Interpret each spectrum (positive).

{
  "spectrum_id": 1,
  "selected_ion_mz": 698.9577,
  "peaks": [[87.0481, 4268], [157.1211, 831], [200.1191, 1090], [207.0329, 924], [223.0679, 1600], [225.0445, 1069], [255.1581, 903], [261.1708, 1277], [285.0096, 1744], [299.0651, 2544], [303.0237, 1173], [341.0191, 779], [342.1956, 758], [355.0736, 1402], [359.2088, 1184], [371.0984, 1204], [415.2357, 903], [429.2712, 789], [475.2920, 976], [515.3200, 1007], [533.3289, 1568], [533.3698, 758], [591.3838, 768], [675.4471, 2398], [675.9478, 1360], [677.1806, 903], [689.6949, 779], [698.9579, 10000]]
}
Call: Likely siloxane background ion. A better scan would help confirm this. Confidence 0.93. RT 9.1 min.

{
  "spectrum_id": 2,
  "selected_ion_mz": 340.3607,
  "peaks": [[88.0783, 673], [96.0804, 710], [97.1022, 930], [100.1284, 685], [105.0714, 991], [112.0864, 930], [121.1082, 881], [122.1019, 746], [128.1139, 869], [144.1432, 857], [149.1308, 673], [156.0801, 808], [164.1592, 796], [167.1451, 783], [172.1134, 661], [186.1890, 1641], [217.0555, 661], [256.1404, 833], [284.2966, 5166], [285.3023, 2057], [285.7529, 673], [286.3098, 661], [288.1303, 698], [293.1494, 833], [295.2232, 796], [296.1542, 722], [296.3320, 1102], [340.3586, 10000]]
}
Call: Tentative composition C22H46NO+. A better scan would help confirm this. RT 9.1 min.

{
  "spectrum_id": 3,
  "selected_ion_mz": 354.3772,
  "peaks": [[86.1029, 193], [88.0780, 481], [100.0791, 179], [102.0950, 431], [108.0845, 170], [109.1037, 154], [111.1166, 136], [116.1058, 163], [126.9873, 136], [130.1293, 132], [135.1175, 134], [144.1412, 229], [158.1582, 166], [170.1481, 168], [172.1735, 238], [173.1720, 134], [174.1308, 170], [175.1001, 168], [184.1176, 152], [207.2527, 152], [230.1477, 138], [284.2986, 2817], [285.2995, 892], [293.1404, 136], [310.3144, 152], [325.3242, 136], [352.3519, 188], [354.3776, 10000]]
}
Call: Tentative composition C23H48NO+. A better scan would help confirm this. Confidence 0.70. RT 9.2 min.
Assigned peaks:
  m/z 354.3776 C23H48NO+ (precursor)
  m/z 310.3144 C20H40NO+ loss of C3H8
  m/z 284.2986 C18H38NO+ loss of C5H10
  m/z 135.1175 C10H15+
  m/z 116.1058 C6H14NO+
  m/z 111.1166 C8H15+
Structure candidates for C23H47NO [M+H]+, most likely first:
  amylamine-C18:0, CCCCCCCCCCCCCCCCCC(=O)NCCCCC (0.06)
  N-(3-methylbutyl)octadecanamide, CCCCCCCCCCCCCCCCCC(=O)NCCC(C)C (0.04)
  other (0.90)

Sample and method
Organism: Staphylococcus aureus
Mass spectrometer: maxis
Preparation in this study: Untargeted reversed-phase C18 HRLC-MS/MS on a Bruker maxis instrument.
Sample metadata: medium: RPMI
Study: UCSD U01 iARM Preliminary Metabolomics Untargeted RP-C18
Tags: UCSD U01
